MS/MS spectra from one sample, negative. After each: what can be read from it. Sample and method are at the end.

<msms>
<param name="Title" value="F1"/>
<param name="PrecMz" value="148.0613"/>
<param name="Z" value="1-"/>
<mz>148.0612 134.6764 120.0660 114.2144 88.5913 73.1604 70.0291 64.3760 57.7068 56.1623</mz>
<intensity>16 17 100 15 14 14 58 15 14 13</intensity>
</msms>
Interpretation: Tentative composition C5H10NO4-. Retention time: 7.2 min. CE 35.
Peaks: 70.0291 C3H4NO- | 120.0660 C4H10NO3- | 148.0612 precursor
Possible structures for C5H11NO4 [M-H]- (probability): N-[1,3-dihydroxy-2-(hydroxymethyl)propan-2-yl]formamide, O=CNC(CO)(CO)CO, p=0.14 | N-(2,3,4-trihydroxybutyl)formamide, O=CNCC(O)C(O)CO, p=0.04 | something else, p=0.82

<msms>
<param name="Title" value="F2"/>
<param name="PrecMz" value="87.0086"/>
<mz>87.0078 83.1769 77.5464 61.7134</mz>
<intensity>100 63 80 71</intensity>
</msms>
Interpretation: Tentative composition C3H3O3-. This scan alone may not settle the call. Some main peaks are unassigned, so the spectrum may be mixed. Retention time: 7.2 min. CE 35.

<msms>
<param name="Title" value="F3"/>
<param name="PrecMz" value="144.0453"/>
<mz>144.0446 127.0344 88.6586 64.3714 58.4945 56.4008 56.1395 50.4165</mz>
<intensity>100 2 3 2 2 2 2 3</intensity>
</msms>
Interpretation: Ion formula C9H6NO-; adduct and structure open. This scan alone may not settle the call. Retention time: 7.3 min. CE 35.

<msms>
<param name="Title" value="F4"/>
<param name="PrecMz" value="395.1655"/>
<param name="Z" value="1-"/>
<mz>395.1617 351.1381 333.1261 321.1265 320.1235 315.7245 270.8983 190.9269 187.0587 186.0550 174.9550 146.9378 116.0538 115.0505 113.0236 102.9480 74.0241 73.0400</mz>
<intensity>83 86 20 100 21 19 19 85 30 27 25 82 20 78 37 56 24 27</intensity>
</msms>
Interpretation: Ion formula C18H24N3O7-; adduct and structure open. What was isolated is the M+1 isotope of that ion. Retention time: 7.3 min. CE 35.

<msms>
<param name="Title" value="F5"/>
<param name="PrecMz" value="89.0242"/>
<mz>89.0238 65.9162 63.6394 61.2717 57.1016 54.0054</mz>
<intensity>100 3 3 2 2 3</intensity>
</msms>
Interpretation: Ion formula C3H5O3-; adduct and structure open. This scan alone may not settle the call. Retention time: 7.3 min. CE 35.

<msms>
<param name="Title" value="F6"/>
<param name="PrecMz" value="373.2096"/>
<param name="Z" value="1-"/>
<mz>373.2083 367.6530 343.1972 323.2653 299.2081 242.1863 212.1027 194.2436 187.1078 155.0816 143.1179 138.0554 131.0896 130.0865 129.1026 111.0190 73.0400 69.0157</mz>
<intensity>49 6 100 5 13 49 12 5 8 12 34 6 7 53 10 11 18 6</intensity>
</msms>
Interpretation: Ion C16H29N4O6-, likely [M-H]- of C16H30N4O6; structure open. Retention time: 7.3 min. CE 35.
Peaks: 73.0400 C2H5N2O- | 111.0190 C4H3N2O2- | 129.1026 C6H13N2O- | 130.0865 C6H12NO2- | 138.0554 C7H8NO2- | 143.1179 C7H15N2O- | 155.0816 C7H11N2O2- | 187.1078 C8H15N2O3- | 212.1027 C9H14N3O3- | 242.1863 C12H24N3O2- | 299.2081 C14H27N4O3- | 343.1972 C15H27N4O5- | 373.2083 precursor

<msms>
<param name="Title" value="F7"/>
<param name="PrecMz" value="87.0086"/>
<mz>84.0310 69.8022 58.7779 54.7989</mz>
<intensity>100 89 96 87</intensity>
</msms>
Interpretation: Ion formula C3H3O3-; adduct and structure open. May be an in-source fragment. Some main peaks are unassigned, so the spectrum may be mixed. Retention time: 7.3 min. CE 35.

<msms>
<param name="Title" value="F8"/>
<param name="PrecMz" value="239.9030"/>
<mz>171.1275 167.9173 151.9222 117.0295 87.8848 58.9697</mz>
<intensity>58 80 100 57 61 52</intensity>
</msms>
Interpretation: Likely inorganic or metal-containing ion. Retention time: 7.4 min. CE 35.

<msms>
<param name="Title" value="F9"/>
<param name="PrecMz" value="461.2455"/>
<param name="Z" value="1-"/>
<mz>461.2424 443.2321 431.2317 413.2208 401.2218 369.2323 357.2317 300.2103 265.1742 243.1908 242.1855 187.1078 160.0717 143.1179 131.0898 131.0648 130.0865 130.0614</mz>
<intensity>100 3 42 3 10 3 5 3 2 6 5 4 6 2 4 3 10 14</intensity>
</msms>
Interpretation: Ion formula C19H34N5O8-; adduct and structure open. What was isolated is the M+1 isotope of that ion. Retention time: 7.4 min. CE 35.

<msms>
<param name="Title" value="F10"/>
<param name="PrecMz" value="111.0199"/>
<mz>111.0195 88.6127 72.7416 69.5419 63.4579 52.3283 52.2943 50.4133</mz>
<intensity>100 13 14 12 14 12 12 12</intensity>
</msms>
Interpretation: Ion formula C4H3N2O2-; adduct and structure open. This scan alone may not settle the call. Retention time: 7.4 min. CE 35.

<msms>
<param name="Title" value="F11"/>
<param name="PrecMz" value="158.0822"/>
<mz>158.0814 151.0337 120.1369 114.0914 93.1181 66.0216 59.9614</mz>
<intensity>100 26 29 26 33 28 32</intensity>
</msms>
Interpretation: Tentative composition C7H12NO3-. This scan alone may not settle the call. Some main peaks are unassigned, so the spectrum may be mixed. Retention time: 7.4 min. CE 35.

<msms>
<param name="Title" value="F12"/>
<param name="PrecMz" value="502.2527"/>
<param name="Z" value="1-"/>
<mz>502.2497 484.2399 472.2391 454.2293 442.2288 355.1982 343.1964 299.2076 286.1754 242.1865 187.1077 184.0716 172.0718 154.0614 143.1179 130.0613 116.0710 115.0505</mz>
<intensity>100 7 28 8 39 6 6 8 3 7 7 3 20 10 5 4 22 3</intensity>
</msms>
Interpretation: Precursor loses H2O to 484.2399, CH2O to 472.2391, C2H4O2 to 442.2288. Retention time: 7.4 min. CE 35.

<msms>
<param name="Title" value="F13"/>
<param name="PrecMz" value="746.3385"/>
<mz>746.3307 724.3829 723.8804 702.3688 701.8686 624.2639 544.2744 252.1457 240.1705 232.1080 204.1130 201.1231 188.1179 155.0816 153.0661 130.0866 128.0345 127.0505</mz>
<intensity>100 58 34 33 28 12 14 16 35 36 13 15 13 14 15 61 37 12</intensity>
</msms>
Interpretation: Not annotated. The spectrum may be mixed. Retention time: 7.4 min. CE 35.

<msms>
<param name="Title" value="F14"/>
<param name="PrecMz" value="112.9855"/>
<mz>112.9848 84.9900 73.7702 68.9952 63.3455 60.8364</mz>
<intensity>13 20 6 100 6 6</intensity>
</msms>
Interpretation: [M-H]- of C2HF3O2, probably Trifluoroacetic acid, O=C(O)C(F)(F)F. Retention time: 7.5 min. CE 35.
Peaks: 68.9952 CF3- | 84.9900 CF3O- | 112.9848 precursor
Possible structures for C2HF3O2 [M-H]- (probability): Trifluoroacetic acid, O=C(O)C(F)(F)F, p=0.81 | something else, p=0.19

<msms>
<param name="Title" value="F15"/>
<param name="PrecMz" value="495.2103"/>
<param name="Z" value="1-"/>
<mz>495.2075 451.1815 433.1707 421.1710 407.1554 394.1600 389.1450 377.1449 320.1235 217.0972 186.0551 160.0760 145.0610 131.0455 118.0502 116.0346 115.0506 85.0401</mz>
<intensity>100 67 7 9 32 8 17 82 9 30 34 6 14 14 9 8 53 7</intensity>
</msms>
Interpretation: Likely metal adduct ion. Retention time: 7.5 min. CE 35.

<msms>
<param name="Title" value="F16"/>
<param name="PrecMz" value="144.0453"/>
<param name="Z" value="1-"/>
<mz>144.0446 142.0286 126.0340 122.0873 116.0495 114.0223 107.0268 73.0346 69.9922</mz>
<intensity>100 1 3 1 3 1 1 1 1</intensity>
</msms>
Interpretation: Tentatively Indole-3-carboxaldehyde, O=Cc1c[nH]c2ccccc12 (C9H7NO, [M-H]-). Retention time: 7.5 min. CE 35.

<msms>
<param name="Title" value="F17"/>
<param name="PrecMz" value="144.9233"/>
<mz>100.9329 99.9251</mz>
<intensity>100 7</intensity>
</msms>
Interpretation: Likely inorganic or metal-containing ion. Retention time: 7.5 min. CE 35.

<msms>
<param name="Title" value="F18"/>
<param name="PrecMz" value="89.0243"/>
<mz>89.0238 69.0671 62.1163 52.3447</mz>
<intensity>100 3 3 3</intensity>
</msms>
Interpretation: Ion formula C3H5O3-; adduct and structure open. This scan alone may not settle the call. Retention time: 7.5 min. CE 35.

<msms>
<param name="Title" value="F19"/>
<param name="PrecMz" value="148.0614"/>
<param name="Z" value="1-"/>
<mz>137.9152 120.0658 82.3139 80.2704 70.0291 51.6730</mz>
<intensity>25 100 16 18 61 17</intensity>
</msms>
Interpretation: Tentative composition C5H10NO4-. Retention time: 7.5 min. CE 35.
Peaks: 70.0291 C3H4NO- | 120.0658 C4H10NO3-

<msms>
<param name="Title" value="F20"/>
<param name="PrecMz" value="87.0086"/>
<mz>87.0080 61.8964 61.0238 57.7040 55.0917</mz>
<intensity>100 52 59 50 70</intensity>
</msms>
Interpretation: Tentative composition C3H3O3-. This scan alone may not settle the call. Some main peaks are unassigned, so the spectrum may be mixed. Retention time: 7.5 min. CE 35.

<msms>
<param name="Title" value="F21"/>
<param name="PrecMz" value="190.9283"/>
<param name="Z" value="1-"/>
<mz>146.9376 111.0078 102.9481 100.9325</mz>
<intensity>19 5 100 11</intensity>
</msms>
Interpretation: Likely inorganic or metal-containing ion. Retention time: 7.5 min. CE 35.

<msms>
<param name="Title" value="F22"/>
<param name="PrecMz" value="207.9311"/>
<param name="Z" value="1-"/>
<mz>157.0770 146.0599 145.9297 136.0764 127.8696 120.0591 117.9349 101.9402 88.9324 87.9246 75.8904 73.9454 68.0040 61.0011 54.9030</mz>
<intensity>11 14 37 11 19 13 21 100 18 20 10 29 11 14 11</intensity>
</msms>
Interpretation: Likely inorganic or metal-containing ion. Retention time: 7.5 min. CE 35.

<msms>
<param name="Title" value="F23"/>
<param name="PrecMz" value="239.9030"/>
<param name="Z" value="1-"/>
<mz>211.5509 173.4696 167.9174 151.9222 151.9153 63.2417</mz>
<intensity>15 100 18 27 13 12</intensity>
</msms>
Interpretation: Reads as iron adduct ion (FeC3H4O7S-). This scan alone may not settle the call. Retention time: 7.5 min. CE 35.

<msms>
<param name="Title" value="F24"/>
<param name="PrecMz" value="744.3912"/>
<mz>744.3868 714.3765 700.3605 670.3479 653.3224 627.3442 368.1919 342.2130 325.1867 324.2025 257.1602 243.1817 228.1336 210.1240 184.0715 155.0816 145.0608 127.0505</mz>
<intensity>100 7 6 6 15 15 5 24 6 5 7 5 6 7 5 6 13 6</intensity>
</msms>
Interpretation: Precursor loses CH2O to 714.3765, C3H9NO2 to 653.3224. Retention time: 7.5 min. CE 35.

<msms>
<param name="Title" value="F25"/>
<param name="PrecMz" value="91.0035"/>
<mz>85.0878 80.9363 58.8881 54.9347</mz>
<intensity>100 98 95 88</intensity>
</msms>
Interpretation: Likely inorganic or metal-containing ion. Retention time: 7.5 min. CE 35.

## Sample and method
Organism: Homo sapiens
Acquired on: Thermo Fusion Tribrid Orbitrap
Material: colon biopsy
Clinical group: non-IBD control
Treatment: none (non-IBD control)
Run details: sample source: Biopsy; chromatography: Reversed phase; ACQUITY UPLC CSH C18 (100 x 1 mm, 1.7 um); factor: Control
Dataset: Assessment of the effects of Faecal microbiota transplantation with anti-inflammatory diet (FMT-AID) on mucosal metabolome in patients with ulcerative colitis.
